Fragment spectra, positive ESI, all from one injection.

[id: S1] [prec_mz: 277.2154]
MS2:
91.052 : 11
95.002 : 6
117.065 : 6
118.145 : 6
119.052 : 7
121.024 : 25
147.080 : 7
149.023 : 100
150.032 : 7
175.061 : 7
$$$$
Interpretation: Ion formula probably C18H29O2+. This scan alone may not settle the call. Some main peaks are unassigned, so the spectrum may be mixed. RT 7.2 min.

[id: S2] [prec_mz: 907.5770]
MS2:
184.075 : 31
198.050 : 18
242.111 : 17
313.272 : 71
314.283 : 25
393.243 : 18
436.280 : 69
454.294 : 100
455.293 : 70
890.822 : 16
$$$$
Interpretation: Ion formula probably C42H89N2O14P2+. RT 6.8 min.
Peak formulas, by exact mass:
  436.280: C21H43NO6P+
  314.283: C22H36N+
  313.272: C19H37O3+
  184.075: C12H10NO+

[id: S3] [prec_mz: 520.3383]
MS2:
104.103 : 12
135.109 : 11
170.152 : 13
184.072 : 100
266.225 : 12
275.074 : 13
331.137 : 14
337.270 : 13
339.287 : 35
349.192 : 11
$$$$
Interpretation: Ion formula probably C26H51NO7P+. Likely class: Glycerophospholipids. RT 6.1 min.
Peak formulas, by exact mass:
  339.287: C21H39O3+
  184.072: C5H15NO4P+

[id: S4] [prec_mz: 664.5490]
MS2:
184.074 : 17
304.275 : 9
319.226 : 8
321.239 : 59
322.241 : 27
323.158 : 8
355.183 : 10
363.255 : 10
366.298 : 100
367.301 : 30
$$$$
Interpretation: Ion formula probably C40H74NO6+. This scan alone may not settle the call. RT 7.8 min.
Peak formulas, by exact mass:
  366.298: C22H40NO3+
  319.226: C20H31O3+
  184.074: C9H12O4+•

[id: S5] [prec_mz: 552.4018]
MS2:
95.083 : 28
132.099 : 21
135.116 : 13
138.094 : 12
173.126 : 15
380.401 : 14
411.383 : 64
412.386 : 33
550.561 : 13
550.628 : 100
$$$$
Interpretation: Ion formula probably C28H59NO7P+. RT 9.3 min.

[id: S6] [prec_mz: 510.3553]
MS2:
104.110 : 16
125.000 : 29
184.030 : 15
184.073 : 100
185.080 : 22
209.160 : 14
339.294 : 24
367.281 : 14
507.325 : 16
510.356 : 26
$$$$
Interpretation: Ion formula probably C25H53NO7P+. RT 7.1 min.

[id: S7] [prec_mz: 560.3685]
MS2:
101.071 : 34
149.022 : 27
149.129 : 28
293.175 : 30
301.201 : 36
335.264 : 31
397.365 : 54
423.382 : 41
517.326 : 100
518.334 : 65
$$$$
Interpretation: A weak lead: LPE 22:0, C27H56NO7P, [M+Na]+. This scan alone may not settle the call. RT 9.0 min.
Peak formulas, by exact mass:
  517.326: C25H51NaO7P+ (loss of C2H5N)
  423.382: C25H52NaO3+
  397.365: C25H49O3+
  293.175: C17H25O4+
  149.022: C8H5O3+

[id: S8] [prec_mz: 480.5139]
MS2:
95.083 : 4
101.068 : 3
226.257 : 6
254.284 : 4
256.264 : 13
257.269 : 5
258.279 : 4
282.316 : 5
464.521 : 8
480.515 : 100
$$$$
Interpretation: Ion formula probably C32H66NO+. RT 9.2 min.

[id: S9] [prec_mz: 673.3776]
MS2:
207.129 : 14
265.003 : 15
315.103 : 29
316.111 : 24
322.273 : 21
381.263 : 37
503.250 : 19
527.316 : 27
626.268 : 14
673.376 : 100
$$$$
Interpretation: Ion formula probably C32H58NaO13+. RT 7.0 min.
Peak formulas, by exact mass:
  673.376: C32H58NaO13+ (precursor)
  527.316: C26H48NaO9+
  503.250: C24H39O11+
  381.263: C22H37O5+
  265.003: C4H9O13+
Possible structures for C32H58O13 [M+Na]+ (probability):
  Rha-Rha-C10-C10, CCCCCCCC(CC(=O)O)OC(=O)CC(CCCCCCC)OC1OC(C)C(O)C(O)C1OC1OC(C)C(O)C(O)C1O (0.38)
  CCCCCC(C)C(CC(=O)O)OC(=O)CC(OC1OC(C)C(O)C(O)C1OC1OC(C)C(O)C(O)C1O)C(C)CCCCC (0.09)
  CCCCCCCC(CC(=O)O)OC(=O)CC(CCCCCCC)OC1OC(C)C(O)C(OC2OC(C)C(O)C(O)C2O)C1O (0.07)
  other (0.46)

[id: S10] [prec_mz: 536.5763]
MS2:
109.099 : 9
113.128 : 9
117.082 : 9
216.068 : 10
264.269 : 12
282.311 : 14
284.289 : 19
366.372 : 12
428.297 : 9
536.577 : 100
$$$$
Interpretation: Ion formula probably C36H74NO+. This scan alone may not settle the call. RT 9.2 min.

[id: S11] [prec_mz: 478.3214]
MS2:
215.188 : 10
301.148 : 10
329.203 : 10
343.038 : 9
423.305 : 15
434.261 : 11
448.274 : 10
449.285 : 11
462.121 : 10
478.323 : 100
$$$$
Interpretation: Ion formula probably C33H40N3+. This scan alone may not settle the call. RT 7.7 min.

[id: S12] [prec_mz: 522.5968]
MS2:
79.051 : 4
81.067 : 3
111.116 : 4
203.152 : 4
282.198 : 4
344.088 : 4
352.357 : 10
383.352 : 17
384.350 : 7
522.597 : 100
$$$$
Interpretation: Ion formula probably C36H76N+. RT 8.5 min.

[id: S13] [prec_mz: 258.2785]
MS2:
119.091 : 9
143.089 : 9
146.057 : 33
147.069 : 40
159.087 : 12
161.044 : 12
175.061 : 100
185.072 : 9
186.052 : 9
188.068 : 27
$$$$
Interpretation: No confident formula. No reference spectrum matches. RT 9.2 min.

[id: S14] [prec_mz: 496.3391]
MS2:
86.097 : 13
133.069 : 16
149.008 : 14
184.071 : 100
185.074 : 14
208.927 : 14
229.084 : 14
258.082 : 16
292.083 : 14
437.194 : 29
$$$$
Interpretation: Composition C24H51NO7P+; not identified further. This scan alone may not settle the call. RT 6.2 min.

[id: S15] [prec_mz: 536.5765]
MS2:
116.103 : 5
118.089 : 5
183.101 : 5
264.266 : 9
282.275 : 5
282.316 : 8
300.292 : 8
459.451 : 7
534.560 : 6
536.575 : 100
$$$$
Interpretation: Ion formula probably C36H74NO+. RT 9.6 min.

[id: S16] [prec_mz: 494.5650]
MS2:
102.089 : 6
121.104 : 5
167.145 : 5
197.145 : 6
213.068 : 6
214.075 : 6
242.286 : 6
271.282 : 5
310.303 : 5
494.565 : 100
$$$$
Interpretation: Ion formula probably C34H72N+. RT 8.7 min.

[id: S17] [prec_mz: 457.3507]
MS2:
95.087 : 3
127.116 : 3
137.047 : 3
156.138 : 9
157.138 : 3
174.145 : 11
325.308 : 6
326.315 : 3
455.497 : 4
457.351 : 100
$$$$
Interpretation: Precursor loses C5H8O4 to 325.308. No confident formula. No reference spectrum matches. RT 8.5 min.

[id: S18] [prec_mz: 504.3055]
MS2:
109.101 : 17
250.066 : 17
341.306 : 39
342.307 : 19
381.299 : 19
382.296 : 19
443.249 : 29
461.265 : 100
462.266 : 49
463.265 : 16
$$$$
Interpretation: Likely the lipid LPE 18:0 (C23H48NO7P, [M+Na]+). RT 7.4 min.
Peak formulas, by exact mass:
  461.265: C21H43NaO7P+ (loss of C2H5N)
  382.296: C22H40NO4+
  381.299: C21H42NaO4+
  341.306: C21H41O3+
  109.101: C8H13+

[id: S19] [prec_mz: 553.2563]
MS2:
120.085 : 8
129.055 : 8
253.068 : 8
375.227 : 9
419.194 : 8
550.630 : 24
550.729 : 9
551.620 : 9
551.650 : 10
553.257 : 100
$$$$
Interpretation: By mass alone: 129.055 C6H9O3+. No confident formula. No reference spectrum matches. RT 8.7 min.

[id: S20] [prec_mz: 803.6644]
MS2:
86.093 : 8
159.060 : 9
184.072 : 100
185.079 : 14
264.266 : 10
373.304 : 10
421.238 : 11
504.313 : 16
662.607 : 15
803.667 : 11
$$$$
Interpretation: Ion formula probably C45H92N2O7P+. RT 7.2 min.
Peak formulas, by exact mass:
  803.667: C45H92N2O7P+ (precursor)
  662.607: C42H80NO4+
  185.079: C9H13O4+
  184.072: C5H15NO4P+

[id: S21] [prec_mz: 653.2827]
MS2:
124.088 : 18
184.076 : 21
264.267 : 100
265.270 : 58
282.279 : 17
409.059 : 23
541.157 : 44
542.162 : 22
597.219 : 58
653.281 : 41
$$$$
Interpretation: Precursor loses C4H8 to 597.219. No confident formula. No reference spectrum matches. RT 9.4 min.

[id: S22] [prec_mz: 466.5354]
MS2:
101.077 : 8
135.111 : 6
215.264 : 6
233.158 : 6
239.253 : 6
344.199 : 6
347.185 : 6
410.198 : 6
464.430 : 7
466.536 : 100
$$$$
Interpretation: Ion formula probably C32H68N+. RT 9.5 min.

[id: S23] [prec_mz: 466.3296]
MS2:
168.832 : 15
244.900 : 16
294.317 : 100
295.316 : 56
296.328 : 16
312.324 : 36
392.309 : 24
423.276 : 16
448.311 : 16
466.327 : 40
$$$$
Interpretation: Ion formula probably C23H49NO6P+. RT 7.6 min.

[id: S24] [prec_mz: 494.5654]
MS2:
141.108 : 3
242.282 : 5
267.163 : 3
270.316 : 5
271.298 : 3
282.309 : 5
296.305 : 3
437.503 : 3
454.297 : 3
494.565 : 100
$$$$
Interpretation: Ion formula probably C34H72N+. RT 9.1 min.

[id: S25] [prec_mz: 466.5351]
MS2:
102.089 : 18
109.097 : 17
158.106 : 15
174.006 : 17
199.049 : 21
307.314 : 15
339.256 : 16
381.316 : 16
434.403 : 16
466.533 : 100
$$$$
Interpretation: Ion formula probably C32H68N+. Some main peaks are unassigned, so the spectrum may be mixed. RT 9.0 min.

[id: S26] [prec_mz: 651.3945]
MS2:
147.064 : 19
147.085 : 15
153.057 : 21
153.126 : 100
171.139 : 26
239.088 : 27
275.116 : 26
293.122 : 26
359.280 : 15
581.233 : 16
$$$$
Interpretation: Ion formula probably C32H59O13+. This scan alone may not settle the call. RT 7.0 min.

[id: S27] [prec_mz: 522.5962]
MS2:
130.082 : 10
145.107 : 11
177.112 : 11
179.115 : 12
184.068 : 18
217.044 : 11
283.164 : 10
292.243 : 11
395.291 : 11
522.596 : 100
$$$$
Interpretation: Ion formula probably C36H76N+. This scan alone may not settle the call. RT 8.0 min.

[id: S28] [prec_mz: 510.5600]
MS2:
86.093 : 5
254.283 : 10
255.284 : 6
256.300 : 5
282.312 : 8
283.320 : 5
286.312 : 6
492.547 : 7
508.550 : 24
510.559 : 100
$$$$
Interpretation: Ion formula probably C34H72NO+. RT 9.4 min.

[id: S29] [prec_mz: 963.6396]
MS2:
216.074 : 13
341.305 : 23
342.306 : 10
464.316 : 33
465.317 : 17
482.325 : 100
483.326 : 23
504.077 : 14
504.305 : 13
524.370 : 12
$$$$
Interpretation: Composition C46H97N2O14P2+; not identified further. This scan alone may not settle the call. RT 7.3 min.
Peak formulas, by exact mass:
  464.316: C30H42NO3+
  341.305: C21H41O3+

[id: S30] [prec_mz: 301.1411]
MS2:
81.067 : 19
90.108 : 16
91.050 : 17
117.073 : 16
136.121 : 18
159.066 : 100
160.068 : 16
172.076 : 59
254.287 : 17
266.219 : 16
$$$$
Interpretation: No confident formula. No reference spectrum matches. RT 7.0 min.

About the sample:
Organism listed for the study: Pseudomonas aeruginosa group
Mass spectrometer: maXis
Sample: health: cystic fibrosis; setting: pH 5; material: sputum culture in artificial CF medium
Data set: WinCF pH Experiments
Accession: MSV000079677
